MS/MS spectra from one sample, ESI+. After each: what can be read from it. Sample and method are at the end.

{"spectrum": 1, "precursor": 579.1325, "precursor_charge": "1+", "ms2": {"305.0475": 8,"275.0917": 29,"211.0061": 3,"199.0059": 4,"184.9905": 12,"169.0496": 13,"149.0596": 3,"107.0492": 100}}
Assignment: Ion formula probably C30H27O10S+. Confidence 0.74. Elutes at 10.9 min.
Peak formulas, by exact mass: 107.0492 = C7H7O+ | 169.0496 = C8H9O4+ | 184.9905 = C7H5O4S+ | 275.0917 = C15H15O5+ | 305.0475 = C15H13O5S+

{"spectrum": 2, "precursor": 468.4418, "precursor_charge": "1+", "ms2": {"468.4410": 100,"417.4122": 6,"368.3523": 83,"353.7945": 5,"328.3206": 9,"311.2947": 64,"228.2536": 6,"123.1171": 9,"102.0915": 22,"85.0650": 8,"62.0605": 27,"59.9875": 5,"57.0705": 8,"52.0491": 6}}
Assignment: [M+H]+ of C29H57NO3; probably CCCCCCCCCCCCCCCCCC(=O)OCCN1C(C)(C)CC(O)CC1(C)C or a near isomer. Confidence 0.71. Elutes at 10.9 min.
Peak formulas, by exact mass: 57.0705 = C4H9+ | 62.0605 = C2H8NO+ | 85.0650 = C5H9O+ | 102.0915 = C5H12NO+ | 123.1171 = C9H15+ | 311.2947 = C20H39O2+ | 328.3206 = C20H42NO2+ | 368.3523 = C23H46NO2+ | 468.4410 = C29H58NO3+ precursor
Candidates for C29H57NO3 [M+H]+, with the chance of each: CCCCCCCCCCCCCCCCCC(=O)OCCN1C(C)(C)CC(O)CC1(C)C (0.71) | none of these (0.29)

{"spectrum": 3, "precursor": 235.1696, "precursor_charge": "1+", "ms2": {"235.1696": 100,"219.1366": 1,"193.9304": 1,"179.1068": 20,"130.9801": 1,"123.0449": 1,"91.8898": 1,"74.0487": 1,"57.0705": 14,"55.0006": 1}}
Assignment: [M+H]+ of C15H22O2, probably 3,5-Ditert-butyl-4-hydroxybenzaldehyde, CC(C)(C)c1cc(C=O)cc(C(C)(C)C)c1O. Confidence 0.88. Elutes at 11.0 min.
Peak formulas, by exact mass: 57.0705 = C4H9+ | 179.1068 = C11H15O2+ | 235.1696 = C15H23O2+ precursor
Candidates for C15H22O2 [M+H]+, with the chance of each: 3,5-Ditert-butyl-4-hydroxybenzaldehyde, CC(C)(C)c1cc(C=O)cc(C(C)(C)C)c1O (0.88) | 3,5-Di-tert-butylsalicylaldehyde, CC(C)(C)c1cc(C=O)c(O)c(C(C)(C)C)c1 (0.06) | none of these (0.06)

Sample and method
Mass spectrometer: Q Exactive
Preparation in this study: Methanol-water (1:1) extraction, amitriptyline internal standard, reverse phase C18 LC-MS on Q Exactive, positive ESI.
Time: 6 h
Method: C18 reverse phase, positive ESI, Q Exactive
Medium: diluted BHI
Treatment: phloretin
Setting: anaerobic
Run type: medium control
Extract: methanol-water (1:1)
Data set: Bacteroides thetaiotaomicron
